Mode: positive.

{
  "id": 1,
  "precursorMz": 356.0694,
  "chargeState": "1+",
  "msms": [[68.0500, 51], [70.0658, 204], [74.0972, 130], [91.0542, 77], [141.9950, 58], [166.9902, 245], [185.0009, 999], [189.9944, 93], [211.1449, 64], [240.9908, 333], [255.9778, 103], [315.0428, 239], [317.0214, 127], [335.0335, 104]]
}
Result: Reads as iron adduct ion (FeC16H18N3O3+). (p = 0.59). RT 1.6 min.

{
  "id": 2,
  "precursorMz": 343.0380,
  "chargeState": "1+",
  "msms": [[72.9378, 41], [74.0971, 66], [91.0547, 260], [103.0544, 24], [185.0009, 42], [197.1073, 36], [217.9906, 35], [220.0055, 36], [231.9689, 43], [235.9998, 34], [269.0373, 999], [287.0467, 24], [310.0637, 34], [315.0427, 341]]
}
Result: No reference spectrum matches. No confident formula. Mass differences fit CO to 315.0427, C2H2O3 to 269.0373. Low-mass fragments fit 91.0547 C7H7+. Often a marker: 91.0547 (benzyl or tropylium); isomers are possible. RT 1.8 min.

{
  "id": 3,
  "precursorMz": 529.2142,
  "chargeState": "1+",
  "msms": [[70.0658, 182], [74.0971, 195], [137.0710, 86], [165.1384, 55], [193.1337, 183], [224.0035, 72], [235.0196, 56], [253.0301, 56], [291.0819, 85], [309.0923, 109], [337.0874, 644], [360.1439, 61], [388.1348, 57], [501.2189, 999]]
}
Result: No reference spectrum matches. No confident formula. Mass differences fit CO to 501.2189. Low-mass fragments fit 165.1384 C10H17N2+, 137.0710 C7H9N2O+. RT 1.5 min.

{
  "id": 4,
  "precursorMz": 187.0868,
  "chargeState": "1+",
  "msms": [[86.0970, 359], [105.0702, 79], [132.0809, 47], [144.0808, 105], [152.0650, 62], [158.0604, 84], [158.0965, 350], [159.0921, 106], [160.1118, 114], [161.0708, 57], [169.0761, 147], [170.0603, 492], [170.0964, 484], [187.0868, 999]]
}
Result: Best ion formula, uncertain: C11H11N2O+. This ion alone may not settle the call. RT 1.6 min.

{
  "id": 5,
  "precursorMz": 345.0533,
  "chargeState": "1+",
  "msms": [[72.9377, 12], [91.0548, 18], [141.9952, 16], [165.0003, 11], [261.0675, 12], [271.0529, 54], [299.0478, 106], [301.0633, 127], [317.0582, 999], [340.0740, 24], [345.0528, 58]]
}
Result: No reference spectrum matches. Tentative formulas, best first: C18H14ClO5+ (score 0.09, explains 81%). Mass differences fit CO to 317.0582, CO2 to 301.0633, CH2O2 to 299.0478. RT 1.8 min.

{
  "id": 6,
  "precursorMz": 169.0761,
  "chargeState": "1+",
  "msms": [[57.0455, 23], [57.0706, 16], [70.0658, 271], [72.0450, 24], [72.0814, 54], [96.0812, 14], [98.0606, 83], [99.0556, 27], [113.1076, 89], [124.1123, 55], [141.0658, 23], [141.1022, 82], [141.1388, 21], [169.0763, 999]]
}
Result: Best ion formula, uncertain: C11H9N2+. This spectrum alone may not be enough to confirm it. RT 1.6 min.

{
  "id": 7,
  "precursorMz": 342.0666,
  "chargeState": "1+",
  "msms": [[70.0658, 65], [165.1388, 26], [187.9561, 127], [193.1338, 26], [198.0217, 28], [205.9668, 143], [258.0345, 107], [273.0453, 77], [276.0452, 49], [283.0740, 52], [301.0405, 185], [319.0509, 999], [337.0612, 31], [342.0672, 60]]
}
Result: Likely metal adduct ion. (p = 0.69). RT 1.7 min.

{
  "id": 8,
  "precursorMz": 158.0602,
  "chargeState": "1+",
  "msms": [[72.0815, 28], [78.9977, 30], [86.0972, 13], [97.0081, 83], [103.0547, 12], [106.9924, 72], [113.0601, 38], [125.0028, 273], [130.0653, 837, "C9H8N+ (CO lost)"], [130.1223, 9], [131.0494, 33], [143.0728, 25], [148.0186, 14], [158.0602, 999, "C10H8NO+ precursor"]]
}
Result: Best ion formula, uncertain: C10H8NO+. (p = 0.59). RT 1.6 min.
Ranked candidates for C10H9NO2 [M+H-H2O]+: Indole-3-acetic acid, O=C(O)Cc1c[nH]c2ccccc12 (0.29); other (0.71)

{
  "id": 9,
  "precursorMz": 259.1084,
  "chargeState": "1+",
  "msms": [[70.0658, 999, "C4H8N+ (C10H7NO3 lost)"], [97.0764, 38], [107.0495, 109, "C7H7O+ (C7H8N2O2 lost)"], [125.0711, 156, "C6H9N2O+ (C8H6O2 lost)"], [134.0601, 248, "C8H8NO+ (C6H7NO2 lost)"], [137.0710, 100, "C7H9N2O+ (C7H6O2 lost)"], [146.0601, 200, "C9H8NO+ (C5H7NO2 lost)"], [162.0550, 285, "C9H8NO2+ (C5H7NO lost)"], [186.0913, 38], [195.0917, 97, "C13H11N2+ (CH2O2 + H2O lost)"], [213.1021, 41, "C13H13N2O+ (CH2O2 lost)"], [231.1127, 708, "C13H15N2O2+ (CO lost)"], [241.0974, 76, "C14H13N2O2+ (H2O lost)"], [259.1072, 527, "C14H15N2O3+ precursor"]]
}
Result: C14H15N2O3+; most likely C14H14N2O3 as [M+H]+. No structure assigned. (p = 0.80). RT 1.6 min.
Ranked candidates for C14H14N2O3 [M+H]+: O=C1NC(=Cc2ccc(O)cc2)C(=O)N2CCCC12 (in silico) (0.13); O=C1C(=Cc2ccccc2)NC(=O)C2(O)CCCN12 (0.03); other (0.84)

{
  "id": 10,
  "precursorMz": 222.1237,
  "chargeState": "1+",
  "msms": [[105.0704, 37, "C8H9+ (C3H7N3O2 lost)"], [123.0915, 51, "C7H11N2+ (C4H5NO2 lost)"], [126.0663, 38, "C5H8N3O+ (C6H8O lost)"], [139.0867, 37, "C7H11N2O+ (C4H5NO lost)"], [155.0448, 36], [177.1390, 474], [180.0768, 807, "C8H10N3O2+ (C3H6 lost)"], [193.0844, 54], [194.1292, 40, "C10H16N3O+ (CO lost)"], [194.1642, 118], [204.1490, 50], [219.9831, 34], [220.0049, 58], [222.1235, 999, "C11H16N3O2+ precursor"]]
}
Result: Best ion formula, uncertain: C11H16N3O2+. This ion alone may not settle the call. (p = 0.57). RT 1.8 min.

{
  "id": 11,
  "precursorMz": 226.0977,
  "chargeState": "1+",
  "msms": [[70.0657, 32], [84.0809, 32], [86.0604, 27], [86.0964, 27], [127.0503, 39], [127.0867, 85], [128.0905, 109], [130.0652, 37], [157.0763, 130, "C10H9N2+ (C3H3NO lost)"], [181.0760, 62, "C12H9N2+ (CH3NO lost)"], [181.0967, 60], [198.1313, 56], [199.0867, 999, "C12H11N2O+ (HCN lost)"], [226.0975, 639, "C13H12N3O+ precursor"]]
}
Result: C13H12N3O+; most likely C13H11N3O as [M+H]+. No structure assigned. (p = 0.84). RT 1.8 min.
Ranked candidates for C13H11N3O [M+H]+: 1-methyl-9H-pyrido[3,4-b]indole-3-carboxamide, Cc1nc(C(N)=O)cc2c1[nH]c1ccccc12 (0.41); other (0.59)

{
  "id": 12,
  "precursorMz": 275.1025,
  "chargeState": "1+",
  "msms": [[70.0658, 393, "C4H8N+"], [84.0813, 143, "C5H10N+ (C9H5NO4 lost)"], [109.0288, 333, "C6H5O2+ (C8H10N2O2 lost)"], [130.0864, 66], [135.0441, 74, "C8H7O2+ (C6H8N2O2 lost)"], [138.0792, 84, "C7H10N2O+•"], [139.0866, 483, "C7H11N2O+ (C7H4O3 lost)"], [153.0655, 123, "C7H9N2O2+ (C7H6O2 lost)"], [167.0816, 184, "C8H11N2O2+ (C6H4O2 lost)"], [172.1123, 177, "C12H14N+ (C2HNO4 lost)"], [178.0500, 77, "C9H8NO3+ (C5H7NO lost)"], [216.0961, 79], [229.1326, 93], [275.1029, 999, "C14H15N2O4+ precursor"]]
}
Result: Best ion formula, uncertain: C14H15N2O4+. This ion alone may not settle the call. (p = 0.57). RT 1.8 min.

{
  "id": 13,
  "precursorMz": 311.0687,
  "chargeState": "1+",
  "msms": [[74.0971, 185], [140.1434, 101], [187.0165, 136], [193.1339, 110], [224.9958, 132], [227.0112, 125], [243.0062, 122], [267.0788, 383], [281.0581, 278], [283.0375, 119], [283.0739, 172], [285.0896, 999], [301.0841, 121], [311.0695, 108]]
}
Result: Reads as iron adduct ion (FeC12H19N2O4+). (p = 0.77). RT 1.6 min.

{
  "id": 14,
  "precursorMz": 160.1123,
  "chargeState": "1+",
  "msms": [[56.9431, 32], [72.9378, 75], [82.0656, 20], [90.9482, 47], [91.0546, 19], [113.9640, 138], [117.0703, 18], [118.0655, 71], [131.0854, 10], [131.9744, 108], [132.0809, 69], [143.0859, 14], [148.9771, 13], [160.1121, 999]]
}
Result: The ion is C11H14N+. RT 1.5 min.

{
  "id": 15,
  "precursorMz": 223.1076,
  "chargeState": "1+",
  "msms": [[69.0342, 300, "C4H5O+ (C7H10N2O2 lost)"], [82.0657, 32], [84.0451, 102, "C4H6NO+ (C7H9NO2 lost)"], [84.0814, 88, "C5H10N+ (C6H5NO3 lost)"], [86.0606, 61, "C4H8NO+ (C7H7NO2 lost)"], [94.0655, 21], [110.0604, 66, "C6H8NO+ (C5H7NO2 lost)"], [112.0397, 226, "C5H6NO2+ (C6H9NO lost)"], [130.0501, 999, "C5H8NO3+ (C6H7N lost)"], [138.0549, 53, "C7H8NO2+ (C4H7NO lost)"], [167.0817, 57, "C8H11N2O2+ (C3H4O lost)"], [185.0925, 54, "C8H13N2O3+ (C3H2 lost)"], [195.1130, 742, "C10H15N2O2+ (CO lost)"], [223.1071, 129, "C11H15N2O3+ precursor"]]
}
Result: Best ion formula, uncertain: C11H15N2O3+. (p = 0.72). RT 1.8 min.

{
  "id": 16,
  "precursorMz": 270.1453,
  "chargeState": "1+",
  "msms": [[69.0706, 190, "C5H9+"], [86.0970, 598, "C5H12N+ (C7H8N2O4 lost)"], [87.0560, 188, "C3H7N2O+ (C9H13NO3 lost)"], [110.0969, 203, "C7H12N+ (C5H8N2O4 lost)"], [155.1177, 124, "C8H15N2O+ (C4H5NO3 lost)"], [156.1021, 311, "C8H14NO2+ (C4H6N2O2 lost)"], [157.0610, 267, "C6H9N2O3+ (C6H11NO lost)"], [183.1127, 117, "C9H15N2O2+ (C3H5NO2 lost)"], [195.1126, 109, "C10H15N2O2+ (C2H5NO2 lost)"], [197.1285, 559, "C10H17N2O2+ (C2H3NO2 lost)"], [207.1131, 112, "C11H15N2O2+ (CH5NO2 lost)"], [225.1230, 999, "C11H17N2O3+ (CH3NO lost)"], [253.1161, 157], [270.1475, 239, "C12H20N3O4+ precursor"]]
}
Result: Best ion formula, uncertain: C12H20N3O4+. Class: Carboxylic acids and derivatives. (p = 0.89). RT 1.5 min.

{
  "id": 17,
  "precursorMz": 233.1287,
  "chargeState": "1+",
  "msms": [[58.0659, 111, "C3H8N+ (C10H9NO2 lost)"], [70.0658, 460, "C4H8N+ (C9H9NO2 lost)"], [86.0606, 95, "C4H8NO+ (C9H9NO lost)"], [86.0971, 147, "C5H12N+ (C8H5NO2 lost)"], [91.0548, 90, "C7H7+ (C6H10N2O2 lost)"], [105.0340, 59, "C7H5O+ (C6H12N2O lost)"], [120.0811, 999, "C8H10N+ (C5H7NO2 lost)"], [121.0651, 41, "C8H9O+ (C5H8N2O lost)"], [131.0495, 35], [160.1122, 176, "C11H14N+ (C2H3NO2 lost)"], [163.0504, 24], [188.1072, 181, "C12H14NO+ (CH3NO lost)"], [205.1336, 80, "C12H17N2O+ (CO lost)"], [233.1276, 123, "C13H17N2O2+ precursor"]]
}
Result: C13H17N2O2+; most likely C13H16N2O2 as [M+H]+. No structure assigned. Class: Carboxylic acids and derivatives. (p = 0.86). RT 1.8 min.
Ranked candidates for C13H16N2O2 [M+H]+: 3-benzyl-6-ethylpiperazine-2,5-dione, CCC1NC(=O)C(Cc2ccccc2)NC1=O (0.30); 6-benzyl-3,3-dimethylpiperazine-2,5-dione, CC1(C)NC(=O)C(Cc2ccccc2)NC1=O (0.06); 6-ethyl-3-methyl-3-phenylpiperazine-2,5-dione, CCC1NC(=O)C(C)(c2ccccc2)NC1=O (0.03); other (0.61)

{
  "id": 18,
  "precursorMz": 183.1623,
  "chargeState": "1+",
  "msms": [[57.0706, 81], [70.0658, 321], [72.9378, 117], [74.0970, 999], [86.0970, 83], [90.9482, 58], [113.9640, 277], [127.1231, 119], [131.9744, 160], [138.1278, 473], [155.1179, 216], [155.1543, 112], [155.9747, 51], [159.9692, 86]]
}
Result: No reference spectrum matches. No confident formula. Low-mass fragments fit 155.1543 C9H19N2+, 138.1278 C9H16N+, 127.1231 C7H15N2+, 86.0970 C5H12N+. RT 1.6 min.

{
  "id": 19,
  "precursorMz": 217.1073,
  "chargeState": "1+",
  "msms": [[55.0550, 134, "C4H7+ (C6H10O5 lost)"], [83.0498, 256, "C5H7O+ (C5H10O4 lost)"], [85.0654, 41, "C5H9O+ (C5H8O4 lost)"], [87.0447, 41, "C4H7O2+ (C6H10O3 lost)"], [89.0240, 36], [89.0603, 133, "C4H9O2+ (C6H8O3 lost)"], [101.0602, 189, "C5H9O2+ (C5H8O3 lost)"], [111.0444, 758, "C6H7O2+ (C4H10O3 lost)"], [127.0756, 76, "C7H11O2+ (C3H6O3 lost)"], [129.0549, 122, "C6H9O3+ (C4H8O2 lost)"], [155.0704, 999, "C8H11O3+ (C2H6O2 lost)"], [173.0810, 654, "C8H13O4+ (C2H4O lost)"], [199.0967, 58, "C10H15O4+ (H2O lost)"], [217.1073, 411, "C10H17O5+ precursor"]]
}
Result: [M+H]+ of C10H16O5; a weak lead is Lactone G (AA-DEG), O=C1CCCCC(=O)OCCOCCO1 or something close to it. (p = 0.62). RT 1.8 min.
Ranked candidates for C10H16O5 [M+H]+: Lactone G (AA-DEG), O=C1CCCCC(=O)OCCOCCO1 (0.33); other (0.67)

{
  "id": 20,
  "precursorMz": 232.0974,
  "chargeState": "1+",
  "msms": [[81.0342, 59, "C5H5O+ (C8H9NO2 lost)"], [110.0604, 553, "C6H8NO+ (C7H6O2 lost)"], [121.0286, 48, "C7H5O2+ (C6H9NO lost)"], [128.0712, 53, "C6H10NO2+ (C7H4O lost)"], [138.0551, 999, "C7H8NO2+ (C6H6O lost)"], [171.0807, 26], [175.1233, 25], [187.1232, 81], [189.1390, 113], [203.1190, 30], [214.0839, 36], [214.1335, 62], [215.1177, 105], [232.0959, 109, "C13H14NO3+ precursor"]]
}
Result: C13H14NO3+; most likely C13H13NO3 as [M+H]+. No structure assigned. (p = 0.73). RT 1.8 min.
Ranked candidates for C13H13NO3 [M+H]+: C#CCCC(=O)NCC(=O)Oc1ccccc1 (in silico) (0.13); O=C1NCCC=C1CC(=O)c1ccc(O)cc1 (0.12); other (0.75)

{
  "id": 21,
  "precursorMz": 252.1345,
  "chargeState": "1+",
  "msms": [[70.0658, 475, "C4H8N+ (C8H10N2O3 lost)"], [86.0970, 349, "C5H12N+ (C7H6N2O3 lost)"], [87.1002, 195], [110.0604, 34, "C6H8NO+ (C6H10N2O2 lost)"], [121.0651, 92, "C8H9O+ (C4H9N3O2 lost)"], [122.0685, 104], [127.0870, 30, "C6H11N2O+ (C6H7NO2 lost)"], [138.0915, 59, "C8H12NO+ (C4H6N2O2 lost)"], [139.0963, 50], [155.0816, 116, "C7H11N2O2+ (C5H7NO lost)"], [165.1024, 45, "C9H13N2O+ (C3H5NO2 lost)"], [182.1290, 53, "C9H16N3O+ (C3H2O2 lost)"], [192.1134, 44, "C10H14N3O+ (C2H4O2 lost)"], [252.1347, 999, "C12H18N3O3+ precursor"]]
}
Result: C12H18N3O3+; most likely C12H17N3O3 as [M+H]+. No structure assigned. (p = 0.81). RT 1.4 min.

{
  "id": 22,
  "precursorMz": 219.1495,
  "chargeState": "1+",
  "msms": [[72.0814, 602, "C4H10N+ from *N1CCCC1"], [98.0605, 33], [105.0339, 18], [120.0810, 999, "C8H10N+ phenylalanine immonium"], [202.1222, 19], [203.1432, 13], [219.1490, 151, "C13H19N2O+ precursor"]]
}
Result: [M+H]+ of C13H18N2O, probably 2-amino-3-phenyl-1-pyrrolidin-1-ylpropan-1-one, NC(Cc1ccccc1)C(=O)N1CCCC1. Class: Carboxylic acids and derivatives. (p = 0.73). RT 1.6 min.
Ranked candidates for C13H18N2O [M+H]+: 2-amino-3-phenyl-1-pyrrolidin-1-ylpropan-1-one, NC(Cc1ccccc1)C(=O)N1CCCC1 (0.73); other (0.27)

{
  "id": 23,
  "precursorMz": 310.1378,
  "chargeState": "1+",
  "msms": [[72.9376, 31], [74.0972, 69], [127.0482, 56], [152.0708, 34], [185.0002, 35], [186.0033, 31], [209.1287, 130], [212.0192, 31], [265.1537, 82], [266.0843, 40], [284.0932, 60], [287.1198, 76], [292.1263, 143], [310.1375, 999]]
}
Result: The ion is C12H21N3NaO5+. This scan alone may not settle the call. RT 1.5 min.

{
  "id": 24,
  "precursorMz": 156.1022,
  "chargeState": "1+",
  "msms": [[69.0705, 371, "C5H9+ (C3H5NO2 lost)"], [72.9378, 60], [86.0970, 999, "C5H12N+ (C3H2O2 lost)"], [88.0398, 50, "C3H6NO2+ (C5H8 lost)"], [90.9483, 24], [93.0704, 32], [100.0397, 55, "C4H6NO2+ (C4H8 lost)"], [111.0806, 20], [113.9640, 19], [130.0653, 46], [132.9766, 18], [133.0173, 36], [139.0752, 19], [156.1026, 70, "C8H14NO2+ precursor"]]
}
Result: C8H14NO2+; most likely C8H13NO2 as [M+H]+. No structure assigned. (p = 0.85). RT 1.6 min.
Ranked candidates for C8H13NO2 [M+H]+: 2-butan-2-yl-3-hydroxy-1,2-dihydropyrrol-5-one, CCC(C)C1NC(=O)C=C1O (0.08); 3-hydroxy-2-(2-methylpropyl)-1,2-dihydropyrrol-5-one, CC(C)CC1NC(=O)C=C1O (0.05); other (0.87)

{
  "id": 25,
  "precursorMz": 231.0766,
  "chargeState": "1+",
  "msms": [[70.0658, 305], [84.0814, 38], [91.0548, 43, "C7H7+ (C5H4N2O3 lost)"], [107.0496, 50, "C7H7O+ (C5H4N2O2 lost)"], [113.0713, 75], [134.0602, 126, "C8H8NO+ (C4H3NO2 lost)"], [137.0710, 69], [144.0445, 121, "C9H6NO+ (C3H5NO2 lost)"], [146.0603, 27], [162.0549, 75, "C9H8NO2+ (C3H3NO lost)"], [186.0550, 999, "C11H8NO2+ (CH3NO lost)"], [186.0907, 77], [203.1180, 37], [214.1224, 31]]
}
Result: C12H11N2O3+; most likely C12H10N2O3 as [M+H]+. No structure assigned. (p = 0.72). RT 1.8 min.

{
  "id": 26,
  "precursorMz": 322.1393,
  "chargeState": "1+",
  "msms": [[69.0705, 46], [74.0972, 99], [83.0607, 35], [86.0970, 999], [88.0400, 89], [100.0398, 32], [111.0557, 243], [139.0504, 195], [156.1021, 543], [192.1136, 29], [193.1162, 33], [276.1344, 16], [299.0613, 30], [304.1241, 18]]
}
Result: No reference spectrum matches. Tentative formulas, best first: C15H20N3O5+ (score 0.48, explains 71%). Low-mass fragments fit 156.1021 C8H14NO2+, 139.0504 C6H7N2O2+, 111.0557 C5H7N2O+, 86.0970 C5H12N+. Often a marker: 86.0970 (leucine or isoleucine immonium); isomers are possible. RT 1.8 min.

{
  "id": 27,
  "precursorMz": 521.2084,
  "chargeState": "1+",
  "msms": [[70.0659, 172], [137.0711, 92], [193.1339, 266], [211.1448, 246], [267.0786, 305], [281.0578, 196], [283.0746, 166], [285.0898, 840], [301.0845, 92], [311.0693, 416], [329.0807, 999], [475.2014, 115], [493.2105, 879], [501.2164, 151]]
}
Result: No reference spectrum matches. No confident formula. Low-mass fragments fit 137.0711 C7H9N2O+. RT 1.6 min.

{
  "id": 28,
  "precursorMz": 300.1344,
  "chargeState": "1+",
  "msms": [[70.0658, 656, "C4H8N+"], [130.0654, 138, "C9H8N+ (C7H10N2O3 lost)"], [139.0867, 384, "C7H11N2O+ (C9H7NO2 lost)"], [146.0602, 165, "C9H8NO+ (C7H10N2O2 lost)"], [155.0816, 378, "C7H11N2O2+ (C9H7NO lost)"], [157.0761, 543, "C10H9N2+ (C6H9NO3 lost)"], [158.0602, 165, "C10H8NO+ (C6H10N2O2 lost)"], [167.0816, 282, "C8H11N2O2+ (C8H7NO lost)"], [175.0867, 633, "C10H11N2O+ (C6H7NO2 lost)"], [179.0815, 165, "C9H11N2O2+ (C7H7NO lost)"], [185.0710, 204, "C11H9N2O+ (C5H9NO2 lost)"], [254.1289, 331, "C15H16N3O+ (CH2O2 lost)"], [282.1237, 999, "C16H16N3O2+ (H2O lost)"], [300.1345, 419, "C16H18N3O3+ precursor"]]
}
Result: [M+H]+ of C16H17N3O3; a weak lead is O=C1C2CC3(O)c4ccccc4NC3N2C(=O)C2CCCN12 or something close to it. Class: Indoles and derivatives. (p = 0.53). RT 1.5 min.
Ranked candidates for C16H17N3O3 [M+H]+: O=C1C2CC3(O)c4ccccc4NC3N2C(=O)C2CCCN12 (0.53); other (0.47)

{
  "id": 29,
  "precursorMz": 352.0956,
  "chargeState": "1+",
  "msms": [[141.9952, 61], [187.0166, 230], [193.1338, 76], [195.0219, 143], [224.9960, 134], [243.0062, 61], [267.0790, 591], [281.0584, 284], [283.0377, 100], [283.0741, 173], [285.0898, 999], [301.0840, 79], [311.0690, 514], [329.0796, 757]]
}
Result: Reads as iron adduct ion (FeC14H22N3O4+). (p = 0.89). RT 1.7 min.

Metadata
Source: Bacillus subtilis
Treatment: sulfadimethoxine
Data set: ChemProp2-Xenobiotic Metabolism
Keywords: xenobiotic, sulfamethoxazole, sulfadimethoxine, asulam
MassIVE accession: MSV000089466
